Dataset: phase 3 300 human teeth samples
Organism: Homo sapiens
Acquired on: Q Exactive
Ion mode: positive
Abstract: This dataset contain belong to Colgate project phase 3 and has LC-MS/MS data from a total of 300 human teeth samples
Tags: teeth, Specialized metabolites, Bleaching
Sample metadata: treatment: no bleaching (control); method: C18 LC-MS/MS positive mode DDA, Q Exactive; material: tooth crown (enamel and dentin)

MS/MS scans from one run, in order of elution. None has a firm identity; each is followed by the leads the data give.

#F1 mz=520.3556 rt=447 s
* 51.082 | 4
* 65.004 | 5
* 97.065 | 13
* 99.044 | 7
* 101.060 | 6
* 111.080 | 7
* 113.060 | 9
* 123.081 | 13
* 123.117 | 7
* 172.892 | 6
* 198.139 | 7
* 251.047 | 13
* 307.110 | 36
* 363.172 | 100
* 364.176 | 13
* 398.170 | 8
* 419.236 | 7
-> Small ions: 123.117 C9H15+, 123.081 C8H11O+, 113.060 C6H9O2+, 111.080 C7H11O+, 101.060 C5H9O2+, 99.044 C5H7O2+, 97.065 C6H9O+. Tentative formulas, best first: C30H51NO4P+ (73% of fragment height). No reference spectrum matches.

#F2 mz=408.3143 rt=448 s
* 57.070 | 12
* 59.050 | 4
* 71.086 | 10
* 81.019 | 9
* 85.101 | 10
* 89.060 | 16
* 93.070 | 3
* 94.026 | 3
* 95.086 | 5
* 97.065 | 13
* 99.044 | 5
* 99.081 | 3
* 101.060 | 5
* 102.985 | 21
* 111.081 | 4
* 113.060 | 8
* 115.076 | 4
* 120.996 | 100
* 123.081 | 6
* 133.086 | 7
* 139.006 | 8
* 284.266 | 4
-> C21H46NO4S+; most likely C21H42O4S as [M+NH4]+. No structure assigned. Confidence 0.73.
Peaks: 57.070 C4H9+ | 59.050 C3H7O+ | 71.086 C5H11+ | 81.019 CH5O4+ | 85.101 C6H13+ | 95.086 C7H11+ | 97.065 C6H9O+ | 99.044 C5H7O2+ | 101.060 C5H9O2+ | 102.985 C3H3O2S+ | 113.060 C6H9O2+ | 120.996 C3H5O3S+ | 123.081 C8H11O+ | 139.006 C3H7O4S+

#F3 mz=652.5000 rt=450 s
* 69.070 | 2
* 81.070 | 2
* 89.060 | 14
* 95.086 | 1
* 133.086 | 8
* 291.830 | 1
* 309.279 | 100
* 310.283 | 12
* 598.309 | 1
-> Tentatively CCCCCCCCC=CCCCCCCCC(=O)OCCOCCOCCOCCOCCOCCOCCOCCO or a related isomer (C34H66O10, [M+NH4]+). Class: Fatty Acyls. Confidence 0.59.
Peaks: 309.279 C20H37O2+
Chance of each structure for C34H66O10 [M+NH4]+: 59% CCCCCCCCC=CCCCCCCCC(=O)OCCOCCOCCOCCOCCOCCOCCOCCO | 41% other

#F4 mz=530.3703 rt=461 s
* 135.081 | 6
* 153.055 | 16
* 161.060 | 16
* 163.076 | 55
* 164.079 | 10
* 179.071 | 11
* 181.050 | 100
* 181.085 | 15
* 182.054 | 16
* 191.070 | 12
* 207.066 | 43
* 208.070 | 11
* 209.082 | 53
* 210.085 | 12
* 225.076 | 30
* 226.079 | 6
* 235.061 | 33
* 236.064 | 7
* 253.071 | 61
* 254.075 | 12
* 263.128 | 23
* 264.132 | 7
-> C28H52NO8+; most likely C28H48O8 as [M+NH4]+. No structure assigned. This scan alone may not settle the call. Confidence 0.82.
Peaks: 135.081 C9H11O+ | 153.055 C8H9O3+ | 161.060 C10H9O2+ | 163.076 C10H11O2+ | 179.071 C10H11O3+ | 181.050 C9H9O4+ | 191.070 C11H11O3+ | 207.066 C11H11O4+ | 209.082 C11H13O4+ | 225.076 C11H13O5+ | 235.061 C12H11O5+ | 253.071 C12H13O6+ | 263.128 C15H19O4+

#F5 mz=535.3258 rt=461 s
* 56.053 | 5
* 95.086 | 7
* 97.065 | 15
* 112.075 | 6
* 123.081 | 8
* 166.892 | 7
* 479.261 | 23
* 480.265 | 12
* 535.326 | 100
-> Best ion formula, uncertain: C28H48NaO8+. This scan alone may not settle the call. Confidence 0.70.
Peaks: 95.086 C7H11+ | 97.065 C6H9O+ | 123.081 C8H11O+ | 479.261 C24H40NaO8+ loss of C4H8 | 535.326 C28H48NaO8+ precursor

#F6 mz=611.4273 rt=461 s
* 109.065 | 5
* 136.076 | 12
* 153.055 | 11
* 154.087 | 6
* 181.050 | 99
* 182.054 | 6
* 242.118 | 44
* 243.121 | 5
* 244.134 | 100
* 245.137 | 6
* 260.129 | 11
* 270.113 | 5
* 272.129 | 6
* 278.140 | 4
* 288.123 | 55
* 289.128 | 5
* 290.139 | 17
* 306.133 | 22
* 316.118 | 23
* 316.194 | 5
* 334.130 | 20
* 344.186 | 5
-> Small ions: 154.087 C8H12NO2+, 153.055 C8H9O3+, 136.076 C8H10NO+, 109.065 C7H9O+. Formula: undetermined. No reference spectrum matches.

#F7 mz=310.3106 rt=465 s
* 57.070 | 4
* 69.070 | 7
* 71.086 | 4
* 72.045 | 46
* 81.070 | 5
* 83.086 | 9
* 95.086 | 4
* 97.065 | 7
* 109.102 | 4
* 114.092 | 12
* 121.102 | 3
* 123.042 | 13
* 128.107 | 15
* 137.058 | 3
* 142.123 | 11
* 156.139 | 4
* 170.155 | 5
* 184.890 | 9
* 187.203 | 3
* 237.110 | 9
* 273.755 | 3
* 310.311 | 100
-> C20H40NO+; most likely C20H39NO as [M+H]+. No structure assigned. This scan alone may not settle the call. Confidence 0.81.
Peaks: 57.070 C4H9+ | 69.070 C5H9+ | 71.086 C5H11+ | 72.045 C3H6NO+ | 81.070 C6H9+ | 83.086 C6H11+ | 95.086 C7H11+ | 97.065 C6H9O+ | 109.102 C8H13+ | 114.092 C6H12NO+ | 121.102 C9H13+ | 128.107 C7H14NO+ | 142.123 C8H16NO+ | 156.139 C9H18NO+ | 310.311 C20H40NO+ precursor

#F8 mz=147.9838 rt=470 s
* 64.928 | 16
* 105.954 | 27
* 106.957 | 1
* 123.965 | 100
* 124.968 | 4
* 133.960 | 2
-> Likely inorganic or metal-containing ion. Confidence 0.80.

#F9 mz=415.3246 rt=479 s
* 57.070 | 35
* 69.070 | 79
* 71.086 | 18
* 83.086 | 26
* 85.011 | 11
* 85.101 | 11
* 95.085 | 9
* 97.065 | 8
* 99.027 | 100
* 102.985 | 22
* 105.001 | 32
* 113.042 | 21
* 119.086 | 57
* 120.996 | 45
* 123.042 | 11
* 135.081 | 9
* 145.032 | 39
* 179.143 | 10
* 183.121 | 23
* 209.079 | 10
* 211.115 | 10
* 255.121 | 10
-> Small ions: 135.081 C9H11O+, 119.086 C9H11+, 97.065 C6H9O+, 95.085 C7H11+, 85.101 C6H13+, 83.086 C6H11+, 71.086 C5H11+, 69.070 C5H9+, 57.070 C4H9+. Tentative formulas, best first: C24H47O3S+ (90% of fragment height). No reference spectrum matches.

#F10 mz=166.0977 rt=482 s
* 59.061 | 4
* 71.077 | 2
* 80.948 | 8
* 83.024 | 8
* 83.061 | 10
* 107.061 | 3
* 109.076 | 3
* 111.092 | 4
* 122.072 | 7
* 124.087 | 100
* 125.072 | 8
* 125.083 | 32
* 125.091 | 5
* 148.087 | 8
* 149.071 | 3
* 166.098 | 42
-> C8H12N3O+; most likely C8H11N3O as [M+H]+. No structure assigned. Confidence 0.89.
Peaks: 83.024 C3H3N2O+ loss of C5H9N | 83.061 C4H7N2+ loss of C4H5NO | 122.072 C6H8N3+ loss of C2H4O | 124.087 C6H10N3+ loss of C2H2O | 125.072 C6H9N2O+ loss of C2H3N | 148.087 C8H10N3+ loss of H2O | 166.098 C8H12N3O+ precursor
Chance of each structure for C8H11N3O [M+H]+: 9% N-(2,5-dimethylpyrimidin-4-yl)acetamide, CC(=O)Nc1nc(C)ncc1C (in silico) | 4% CC(=O)Nc1cnc(C)nc1C (in silico) | 4% CC(=O)Nc1nc(C)cnc1C (in silico) | 83% other

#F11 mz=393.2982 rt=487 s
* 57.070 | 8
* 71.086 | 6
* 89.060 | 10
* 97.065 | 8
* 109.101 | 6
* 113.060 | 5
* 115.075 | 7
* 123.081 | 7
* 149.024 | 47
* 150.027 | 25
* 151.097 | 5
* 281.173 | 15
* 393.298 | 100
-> The ion is C22H42NaO4+.

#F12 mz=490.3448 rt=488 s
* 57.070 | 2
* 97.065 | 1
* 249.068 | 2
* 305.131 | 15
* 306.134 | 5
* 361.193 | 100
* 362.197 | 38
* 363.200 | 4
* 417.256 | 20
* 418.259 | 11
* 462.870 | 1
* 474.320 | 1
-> Best ion formula, uncertain: C29H49NO3P+. Confidence 0.52.
Peaks: 305.131 C17H22O3P+ | 361.193 C21H30O3P+ | 417.256 C25H38O3P+ loss of C4H11N
Chance of each structure for C29H45O3P [M+NH4]+: 24% CC(C)(C)c1ccc(OP(C)(=O)Oc2ccc(C(C)(C)C)cc2C(C)(C)C)c(C(C)(C)C)c1 | 7% bis(2,4-ditert-butylphenyl) methyl phosphite, COP(Oc1ccc(C(C)(C)C)cc1C(C)(C)C)Oc1ccc(C(C)(C)C)cc1C(C)(C)C | 69% other

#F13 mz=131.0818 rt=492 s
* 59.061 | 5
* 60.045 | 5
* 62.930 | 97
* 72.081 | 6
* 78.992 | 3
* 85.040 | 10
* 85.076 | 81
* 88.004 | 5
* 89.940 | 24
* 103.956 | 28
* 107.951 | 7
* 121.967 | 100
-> C5H11N2O2+; most likely C5H10N2O2 as [M+H]+. No structure assigned. Much of the strong signal is not assigned to this ion.

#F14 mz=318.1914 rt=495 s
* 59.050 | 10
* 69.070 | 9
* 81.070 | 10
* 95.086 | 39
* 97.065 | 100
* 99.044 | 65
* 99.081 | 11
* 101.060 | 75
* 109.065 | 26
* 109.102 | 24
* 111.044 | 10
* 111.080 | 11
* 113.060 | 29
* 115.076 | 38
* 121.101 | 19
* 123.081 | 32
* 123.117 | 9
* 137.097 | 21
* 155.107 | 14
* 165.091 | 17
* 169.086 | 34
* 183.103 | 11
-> C15H28NO6+; most likely C15H24O6 as [M+NH4]+. No structure assigned. Confidence 0.87.
Peaks: 59.050 C3H7O+ | 69.070 C5H9+ | 81.070 C6H9+ | 95.086 C7H11+ | 97.065 C6H9O+ | 99.044 C5H7O2+ | 99.081 C6H11O+ | 101.060 C5H9O2+ | 109.065 C7H9O+ | 109.102 C8H13+ | 111.044 C6H7O2+ | 111.080 C7H11O+ | 113.060 C6H9O2+ | 115.076 C6H11O2+ | 121.101 C9H13+ | 123.081 C8H11O+ | 123.117 C9H15+ | 137.097 C9H13O+ | 155.107 C9H15O2+ | 165.091 C10H13O2+ | 169.086 C9H13O3+ | 183.103 C10H15O3+
Chance of each structure for C15H24O6 [M+NH4]+: 11% CC=COC1C(C2COC(C)(C)O2)OC2OC(C)(C)OC21 | 89% other

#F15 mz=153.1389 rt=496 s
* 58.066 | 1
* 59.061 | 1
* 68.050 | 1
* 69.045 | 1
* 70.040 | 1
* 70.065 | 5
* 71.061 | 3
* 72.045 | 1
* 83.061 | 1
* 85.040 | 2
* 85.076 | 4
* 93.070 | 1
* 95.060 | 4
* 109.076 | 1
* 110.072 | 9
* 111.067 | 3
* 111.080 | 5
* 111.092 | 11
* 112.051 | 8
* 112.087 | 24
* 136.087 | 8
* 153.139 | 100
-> The ion is C9H17N2+.
